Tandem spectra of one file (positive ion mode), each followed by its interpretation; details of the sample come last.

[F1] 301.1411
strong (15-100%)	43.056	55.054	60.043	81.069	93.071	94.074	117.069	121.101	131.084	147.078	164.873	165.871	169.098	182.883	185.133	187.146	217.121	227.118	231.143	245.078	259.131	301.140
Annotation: Ion formula probably C16H22NaO4+. (p = 0.88).
Peak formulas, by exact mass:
  55.054 C4H7+
  81.069 C6H9+
  117.069 C9H9+ (loss of C7H13NaO4)
  121.101 C9H13+ (loss of C7H9NaO4)
  131.084 C10H11+ (loss of C6H11NaO4)
  147.078 C8H12NaO+ (loss of C8H10O3)
  217.121 C14H17O2+ (loss of C2H5NaO2)
  245.078 C12H14NaO4+ (loss of C4H8)
  259.131 C14H20NaO3+ (loss of C2H2O)
  301.140 C16H22NaO4+ precursor

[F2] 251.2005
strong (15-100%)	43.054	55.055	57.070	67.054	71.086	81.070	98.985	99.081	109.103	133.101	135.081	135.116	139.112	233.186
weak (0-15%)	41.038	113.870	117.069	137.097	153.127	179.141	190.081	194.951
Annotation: C16H27O2+; most likely C16H26O2 as [M+H]+. No structure assigned. (p = 0.71).
Peak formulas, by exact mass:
  41.038 C3H5+
  43.054 C3H7+
  55.055 C4H7+ (loss of C12H20O2)
  57.070 C4H9+ (loss of C12H18O2)
  67.054 C5H7+ (loss of C11H20O2)
  71.086 C5H11+ (loss of C11H16O2)
  81.070 C6H9+ (loss of C10H18O2)
  99.081 C6H11O+ (loss of C10H16O)
  117.069 C9H9+ (loss of C7H18O2)
  133.101 C10H13+ (loss of C6H14O2)
  135.081 C9H11O+ (loss of C7H16O)
  135.116 C10H15+ (loss of C6H12O2)
  137.097 C9H13O+ (loss of C7H14O)
  139.112 C9H15O+ (loss of C7H12O)
  153.127 C10H17O+ (loss of C6H10O)
Candidates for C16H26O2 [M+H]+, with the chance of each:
  hexadeca-7,9-diene-6,11-dione, CCCCCC(=O)C=CC=CC(=O)CCCCC 0.11
  (6,6-dimethyl-2-bicyclo[3.1.1]hept-2-enyl)methyl hexanoate, CCCCCC(=O)OCC1=CCC2CC1C2(C)C 0.07
  other 0.82

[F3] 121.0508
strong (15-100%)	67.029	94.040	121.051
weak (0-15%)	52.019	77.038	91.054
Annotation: [M+H]+ of C5H4N4, probably Purine, c1ncc2nc[nH]c2n1. (p = 0.85).
Peak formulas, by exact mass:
  52.019 C3H2N+ (loss of C2H3N3)
  67.029 C3H3N2+ (loss of C2H2N2)
  94.040 C4H4N3+ (loss of HCN)
  121.051 C5H5N4+ precursor
Candidates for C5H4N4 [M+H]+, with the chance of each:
  Purine, c1ncc2nc[nH]c2n1 0.85
  other 0.15

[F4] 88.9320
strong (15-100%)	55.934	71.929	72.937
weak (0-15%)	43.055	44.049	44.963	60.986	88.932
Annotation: Reads as inorganic or metal-containing ion. (p = 0.80).

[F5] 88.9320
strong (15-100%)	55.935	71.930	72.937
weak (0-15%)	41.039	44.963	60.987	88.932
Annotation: Reads as inorganic or metal-containing ion. (p = 0.80).

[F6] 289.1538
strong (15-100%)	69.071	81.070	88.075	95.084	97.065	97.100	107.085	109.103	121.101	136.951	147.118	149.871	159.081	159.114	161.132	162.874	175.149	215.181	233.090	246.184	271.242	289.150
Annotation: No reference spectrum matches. Ranked ion formulas (unconfirmed): C16H21N2O3+ (score 0.10, explains 30%). Neutral losses: C4H8 to 233.090. Small ions: 161.132 C12H17+, 121.101 C9H13+, 107.085 C8H11+, 97.065 C6H9O+, 81.070 C6H9+.

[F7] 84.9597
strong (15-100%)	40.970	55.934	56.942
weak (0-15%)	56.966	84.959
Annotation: Reads as inorganic or metal-containing ion. (p = 0.80).

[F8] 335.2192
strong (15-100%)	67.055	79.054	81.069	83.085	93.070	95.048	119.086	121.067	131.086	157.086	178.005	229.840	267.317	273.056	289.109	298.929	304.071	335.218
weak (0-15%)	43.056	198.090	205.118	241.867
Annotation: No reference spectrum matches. No formula scored well. Small ions: 157.086 C8H13O3+, 131.086 C10H11+, 119.086 C9H11+, 81.069 C6H9+, 79.054 C6H7+, 67.055 C5H7+.

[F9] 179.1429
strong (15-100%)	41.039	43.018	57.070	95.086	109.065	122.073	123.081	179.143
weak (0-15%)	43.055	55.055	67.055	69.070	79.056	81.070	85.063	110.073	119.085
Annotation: C12H19O+; most likely C12H18O as [M+H]+. No structure assigned. (p = 0.82).
Peak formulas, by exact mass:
  41.039 C3H5+ (loss of C9H14O)
  43.018 C2H3O+ (loss of C10H16)
  43.055 C3H7+ (loss of C9H12O)
  57.070 C4H9+ (loss of C8H10O)
  67.055 C5H7+ (loss of C7H12O)
  69.070 C5H9+ (loss of C7H10O)
  81.070 C6H9+ (loss of C6H10O)
  95.086 C7H11+ (loss of C5H8O)
  109.065 C7H9O+ (loss of C5H10)
  122.073 C8H10O+•
  123.081 C8H11O+ (loss of C4H8)
  179.143 C12H19O+ precursor

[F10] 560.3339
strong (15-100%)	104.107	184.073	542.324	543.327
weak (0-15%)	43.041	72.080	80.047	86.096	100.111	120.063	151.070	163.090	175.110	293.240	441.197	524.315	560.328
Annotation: Probably LPC 20:4;O, C28H50NO8P, as [M+H]+. (p = 0.78).
Peak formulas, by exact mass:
  72.080 C4H10N+
  86.096 C5H12N+
  100.111 C6H14N+
  104.107 C5H14NO+
  184.073 C5H15NO4P+
  524.315 C28H47NO6P+ (loss of 2 H2O)
  542.324 C28H49NO7P+ (loss of H2O)
  560.328 C28H51NO8P+ precursor

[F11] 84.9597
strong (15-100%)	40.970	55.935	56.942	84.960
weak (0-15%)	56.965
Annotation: Reads as inorganic or metal-containing ion. (p = 0.80).

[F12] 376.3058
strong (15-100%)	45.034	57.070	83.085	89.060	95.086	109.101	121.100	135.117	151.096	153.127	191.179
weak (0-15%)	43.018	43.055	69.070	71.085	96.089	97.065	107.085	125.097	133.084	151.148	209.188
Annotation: C20H42NO5+; most likely C20H38O5 as [M+NH4]+. No structure assigned. (p = 0.85).
Peak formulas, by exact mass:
  43.055 C3H7+
  45.034 C2H5O+
  57.070 C4H9+
  69.070 C5H9+
  71.085 C5H11+
  83.085 C6H11+
  95.086 C7H11+
  107.085 C8H11+
  109.101 C8H13+
  121.100 C9H13+
  125.097 C8H13O+
  135.117 C10H15+
  151.096 C6H15O4+
  151.148 C11H19+
  153.127 C10H17O+
  191.179 C14H23+ (loss of C6H19NO5)

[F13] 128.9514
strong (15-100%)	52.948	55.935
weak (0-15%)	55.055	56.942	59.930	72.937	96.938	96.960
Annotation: Reads as inorganic or metal-containing ion. (p = 0.80).

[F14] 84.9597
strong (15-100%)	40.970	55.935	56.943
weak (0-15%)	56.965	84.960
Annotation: Reads as inorganic or metal-containing ion. (p = 0.80).

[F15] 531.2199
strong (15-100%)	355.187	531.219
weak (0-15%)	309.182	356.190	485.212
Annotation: C26H36NaO10+; most likely C26H36O10 as [M+Na]+. No structure assigned. (p = 0.90).
Peak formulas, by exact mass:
  309.182 C19H26NaO2+
  355.187 C20H28NaO4+ (loss of C6H8O6)
  485.212 C25H34NaO8+ (loss of CH2O2)
  531.219 C26H36NaO10+ precursor

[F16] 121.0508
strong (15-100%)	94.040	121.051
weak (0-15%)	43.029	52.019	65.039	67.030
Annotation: [M+H]+ of C5H4N4, probably Purine, c1ncc2nc[nH]c2n1. (p = 0.84).
Peak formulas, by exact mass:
  52.019 C3H2N+ (loss of C2H3N3)
  67.030 C3H3N2+ (loss of C2H2N2)
  94.040 C4H4N3+ (loss of HCN)
  121.051 C5H5N4+ precursor
Candidates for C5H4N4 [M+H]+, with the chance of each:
  Purine, c1ncc2nc[nH]c2n1 0.84
  other 0.16

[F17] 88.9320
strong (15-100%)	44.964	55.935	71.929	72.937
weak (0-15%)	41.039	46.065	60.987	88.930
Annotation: Reads as inorganic or metal-containing ion. (p = 0.80).

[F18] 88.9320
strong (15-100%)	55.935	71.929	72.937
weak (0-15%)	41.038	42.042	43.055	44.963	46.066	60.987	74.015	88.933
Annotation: Reads as inorganic or metal-containing ion. (p = 0.80).

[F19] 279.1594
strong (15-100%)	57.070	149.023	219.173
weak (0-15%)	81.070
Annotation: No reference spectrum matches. Ranked ion formulas (unconfirmed): C16H23O4+ (score 0.64, explains 73%). Top candidate: [M+H]+ of C16H22O4. Assuming C16H23O4+: fragment formulas: 149.023 C8H5O3+, 81.070 C6H9+, 57.070 C4H9+.

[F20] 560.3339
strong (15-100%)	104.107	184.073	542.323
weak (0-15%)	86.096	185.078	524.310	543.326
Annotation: Probably LPC 20:4;O, C28H50NO8P, as [M+H]+. (p = 0.81).
Peak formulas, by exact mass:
  86.096 C5H12N+
  104.107 C5H14NO+
  184.073 C5H15NO4P+
  542.323 C28H49NO7P+ (loss of H2O)

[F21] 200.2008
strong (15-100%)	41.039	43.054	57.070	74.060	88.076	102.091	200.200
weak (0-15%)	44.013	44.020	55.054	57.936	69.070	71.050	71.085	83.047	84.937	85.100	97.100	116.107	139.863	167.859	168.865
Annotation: [M+H]+ of C12H25NO; a weak lead is Dodecanamide, CCCCCCCCCCCC(N)=O or something close to it. (p = 0.59).
Peak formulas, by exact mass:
  41.039 C3H5+ (loss of C9H21NO)
  43.054 C3H7+ (loss of C9H19NO)
  44.013 CH2NO+ (loss of C11H24)
  55.054 C4H7+ (loss of C8H19NO)
  57.070 C4H9+ (loss of C8H17NO)
  69.070 C5H9+ (loss of C7H17NO)
  71.050 C4H7O+ (loss of C8H19N)
  71.085 C5H11+ (loss of C7H15NO)
  74.060 C3H8NO+ (loss of C9H18)
  85.100 C6H13+ (loss of C6H13NO)
  88.076 C4H10NO+ (loss of C8H16)
  102.091 C5H12NO+ (loss of C7H14)
  116.107 C6H14NO+ (loss of C6H12)
  200.200 C12H26NO+ precursor
Candidates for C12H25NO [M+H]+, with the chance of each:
  Dodecanamide, CCCCCCCCCCCC(N)=O 0.59
  other 0.41

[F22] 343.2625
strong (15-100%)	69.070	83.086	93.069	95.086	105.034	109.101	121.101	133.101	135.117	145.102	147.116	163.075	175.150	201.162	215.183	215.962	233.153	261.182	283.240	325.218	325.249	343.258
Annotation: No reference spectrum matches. No formula scored well. Small ions: 135.117 C10H15+, 133.101 C10H13+, 121.101 C9H13+, 109.101 C8H13+, 95.086 C7H11+, 83.086 C6H11+, 69.070 C5H9+.

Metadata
Organism: Homo sapiens
MS platform: 6545 Q-TOF LC/MS
Sample: dose: 05 uL injection
Project: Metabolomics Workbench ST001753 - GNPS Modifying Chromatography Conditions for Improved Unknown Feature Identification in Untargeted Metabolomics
Keywords: GNPS
